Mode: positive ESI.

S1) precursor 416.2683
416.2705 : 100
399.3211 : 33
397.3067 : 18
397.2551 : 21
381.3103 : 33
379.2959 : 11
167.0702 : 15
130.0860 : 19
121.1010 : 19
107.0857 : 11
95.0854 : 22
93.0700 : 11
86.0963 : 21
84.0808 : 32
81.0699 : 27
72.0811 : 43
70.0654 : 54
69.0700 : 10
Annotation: By mass alone: 121.1010 C9H13+, 107.0857 C8H11+, 95.0854 C7H11+, 93.0700 C7H9+, 86.0963 C5H12N+, 84.0808 C5H10N+, 81.0699 C6H9+, 72.0811 C4H10N+, 70.0654 C4H8N+, 69.0700 C5H9+. No confident formula. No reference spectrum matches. Observed at 182 s.

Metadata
Organism: Mus musculus
Instrument: Q Exactive
Study design: Male C57BL/6N mice were exposed to five days of sleep disruption followed by recovery sleep, and fecal metabolomes were compared with control mice at baseline and at days 2 and 4 of recovery. The study asks whether sleep disruption changes the fecal metabolome and microbiome.
Material: feces
Method: C18 UHPLC, Q Exactive, positive mode
Strain: C57BL/6N
Dataset: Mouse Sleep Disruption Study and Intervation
Tags: Sleep Disruption
